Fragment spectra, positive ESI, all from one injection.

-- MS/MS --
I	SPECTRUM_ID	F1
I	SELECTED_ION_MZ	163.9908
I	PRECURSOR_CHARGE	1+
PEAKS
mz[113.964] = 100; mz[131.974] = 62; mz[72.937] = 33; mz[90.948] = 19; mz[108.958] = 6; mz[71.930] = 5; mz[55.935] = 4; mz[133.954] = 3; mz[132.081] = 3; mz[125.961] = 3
Likely inorganic or metal-containing ion. Estimated probability 0.80. RT = 7.6 min

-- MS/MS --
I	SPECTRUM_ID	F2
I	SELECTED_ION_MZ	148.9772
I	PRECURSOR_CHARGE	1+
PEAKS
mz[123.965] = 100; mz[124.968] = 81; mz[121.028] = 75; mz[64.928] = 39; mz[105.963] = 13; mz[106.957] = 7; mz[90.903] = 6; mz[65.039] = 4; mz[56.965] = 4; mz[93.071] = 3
Likely inorganic or metal-containing ion. This scan alone may not settle the call. Estimated probability 0.78. RT = 7.6 min

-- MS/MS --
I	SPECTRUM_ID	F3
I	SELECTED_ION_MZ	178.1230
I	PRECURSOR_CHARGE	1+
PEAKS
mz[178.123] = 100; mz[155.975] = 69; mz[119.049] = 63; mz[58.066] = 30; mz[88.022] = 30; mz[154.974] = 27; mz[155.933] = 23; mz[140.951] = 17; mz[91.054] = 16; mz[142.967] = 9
Composition C11H16NO+; not identified further. RT = 7.7 min

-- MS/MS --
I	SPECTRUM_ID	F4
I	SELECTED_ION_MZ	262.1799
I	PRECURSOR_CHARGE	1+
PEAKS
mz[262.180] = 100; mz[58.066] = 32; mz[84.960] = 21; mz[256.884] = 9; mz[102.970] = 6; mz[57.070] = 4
Best ion formula, uncertain: C16H24NO2+. This scan alone may not settle the call. Estimated probability 0.85. RT = 7.7 min.
Peak formulas, by exact mass: 262.180 C16H24NO2+ (precursor); 58.066 C3H8N+; 57.070 C4H9+
Structure candidates for C16H25NO3 [M+H-H2O]+, most likely first: Axomadol, COc1cccc(C2(O)CC(O)CCC2CN(C)C)c1: 26%; not listed: 74%

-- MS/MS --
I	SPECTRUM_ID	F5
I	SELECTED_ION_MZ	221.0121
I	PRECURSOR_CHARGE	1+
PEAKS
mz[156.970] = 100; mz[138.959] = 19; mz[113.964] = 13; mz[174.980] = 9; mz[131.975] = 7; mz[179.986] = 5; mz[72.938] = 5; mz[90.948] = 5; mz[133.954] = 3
Likely inorganic or metal-containing ion. Estimated probability 0.80. RT = 7.7 min

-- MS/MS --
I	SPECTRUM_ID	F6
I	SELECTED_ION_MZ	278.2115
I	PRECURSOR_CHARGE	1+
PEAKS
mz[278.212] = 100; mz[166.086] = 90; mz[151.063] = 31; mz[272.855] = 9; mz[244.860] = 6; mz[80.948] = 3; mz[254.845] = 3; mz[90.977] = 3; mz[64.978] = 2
Likely 2-Ethylhexyl 4-(dimethylamino)benzoate, CCCCC(CC)COC(=O)c1ccc(N(C)C)cc1 (C17H27NO2, [M+H]+). This scan alone may not settle the call. Estimated probability 0.74. RT = 7.7 min.
Peak formulas, by exact mass: 278.212 C17H28NO2+ (precursor); 166.086 C9H12NO2+ (piece *OC(=O)c1ccc(N(C)C)cc1); 151.063 C8H9NO2+•
Structure candidates for C17H27NO2 [M+H]+, most likely first: 2-Ethylhexyl 4-(dimethylamino)benzoate, CCCCC(CC)COC(=O)c1ccc(N(C)C)cc1: 74%; octyl 4-(dimethylamino)benzoate, CCCCCCCCOC(=O)c1ccc(N(C)C)cc1: 8%; octan-2-yl 4-(dimethylamino)benzoate, CCCCCCC(C)OC(=O)c1ccc(N(C)C)cc1: 3%; not listed: 15%

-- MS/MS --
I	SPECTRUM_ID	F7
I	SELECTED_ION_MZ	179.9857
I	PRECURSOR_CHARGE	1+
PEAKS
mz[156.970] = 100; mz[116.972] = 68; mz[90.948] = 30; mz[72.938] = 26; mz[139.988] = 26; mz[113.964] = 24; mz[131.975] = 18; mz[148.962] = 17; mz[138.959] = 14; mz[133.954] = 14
Likely iron adduct ion: FeC5H6N3O+. Estimated probability 0.97. RT = 7.8 min

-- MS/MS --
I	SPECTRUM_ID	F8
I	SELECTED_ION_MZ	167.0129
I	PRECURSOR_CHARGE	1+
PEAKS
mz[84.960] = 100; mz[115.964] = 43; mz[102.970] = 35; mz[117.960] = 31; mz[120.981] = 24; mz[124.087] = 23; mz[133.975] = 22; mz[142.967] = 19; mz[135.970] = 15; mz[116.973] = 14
Likely inorganic or metal-containing ion. Estimated probability 0.80. RT = 7.8 min

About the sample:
Acquired on: Q Exactive
Run type: standard
Method: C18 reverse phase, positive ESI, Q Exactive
Data set: ONR Primary Bile acids
Keywords: GNPS, Metabolomics, Bile acids
Accession: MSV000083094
